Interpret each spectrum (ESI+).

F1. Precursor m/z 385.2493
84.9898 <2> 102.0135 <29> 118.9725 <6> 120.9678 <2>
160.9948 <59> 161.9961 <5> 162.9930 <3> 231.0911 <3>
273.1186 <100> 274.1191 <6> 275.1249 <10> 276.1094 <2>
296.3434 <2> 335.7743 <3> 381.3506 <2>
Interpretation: Ion formula probably C19H37N4S2+. Retention 7.2 min.
Chance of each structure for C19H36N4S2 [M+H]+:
6-(dioctylamino)-1H-1,3,5-triazine-2,4-dithione, CCCCCCCCN(CCCCCCCC)c1nc(=S)[nH]c(=S)[nH]1 10%
6-[bis(2-ethylhexyl)amino]-1H-1,3,5-triazine-2,4-dithione, CCCCC(CC)CN(CC(CC)CCCC)c1nc(=S)[nH]c(=S)[nH]1 6%
other 84%
Fragment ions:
273.1186 C11H21N4S2+
118.9725 C2H3N2S2+

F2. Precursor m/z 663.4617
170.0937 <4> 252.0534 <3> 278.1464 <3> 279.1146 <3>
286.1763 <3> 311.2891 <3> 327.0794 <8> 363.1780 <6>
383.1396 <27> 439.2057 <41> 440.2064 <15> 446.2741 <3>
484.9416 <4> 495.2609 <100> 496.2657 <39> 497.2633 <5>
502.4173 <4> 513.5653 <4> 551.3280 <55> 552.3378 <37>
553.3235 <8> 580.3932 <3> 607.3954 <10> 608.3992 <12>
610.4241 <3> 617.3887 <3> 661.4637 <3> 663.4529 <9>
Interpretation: [M+H]+ of C42H63O4P, probably Tris(2,4-di-tert-butylphenyl)phosphate, CC(C)(C)c1ccc(OP(=O)(Oc2ccc(C(C)(C)C)cc2C(C)(C)C)Oc2ccc(C(C)(C)C)cc2C(C)(C)C)c(C(C)(C)C)c1. Likely class: Organic phosphoric acids and derivatives. Retention 7.3 min.
Chance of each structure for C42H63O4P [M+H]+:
Tris(2,4-di-tert-butylphenyl)phosphate, CC(C)(C)c1ccc(OP(=O)(Oc2ccc(C(C)(C)C)cc2C(C)(C)C)Oc2ccc(C(C)(C)C)cc2C(C)(C)C)c(C(C)(C)C)c1 82%
other 18%
Fragment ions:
663.4529 precursor
607.3954 C38H56O4P+
551.3280 C34H48O4P+
495.2609 C30H40O4P+
439.2057 C26H32O4P+
383.1396 C22H24O4P+
363.1780 C27H23O+

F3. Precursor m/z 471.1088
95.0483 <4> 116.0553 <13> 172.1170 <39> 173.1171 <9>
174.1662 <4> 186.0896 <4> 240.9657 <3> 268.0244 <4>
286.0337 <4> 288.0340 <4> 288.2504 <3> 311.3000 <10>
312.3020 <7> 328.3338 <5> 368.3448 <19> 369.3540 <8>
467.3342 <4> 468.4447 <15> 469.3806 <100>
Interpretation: Ion formula probably C26H16N4NaO4+. Another ion of the same compound would help confirm this. Some main peaks are unassigned, so the spectrum may be mixed. Retention 7.3 min.

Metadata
Sample origin: Pseudomonas aeruginosa
Mass spectrometer: microTOF LC
Study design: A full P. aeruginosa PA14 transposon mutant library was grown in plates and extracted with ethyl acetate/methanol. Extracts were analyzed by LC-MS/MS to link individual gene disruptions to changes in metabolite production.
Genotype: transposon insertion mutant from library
Extract: ethyl acetate/methanol
Strain: PA14
Project: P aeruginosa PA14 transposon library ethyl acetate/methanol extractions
Tags: proteomics
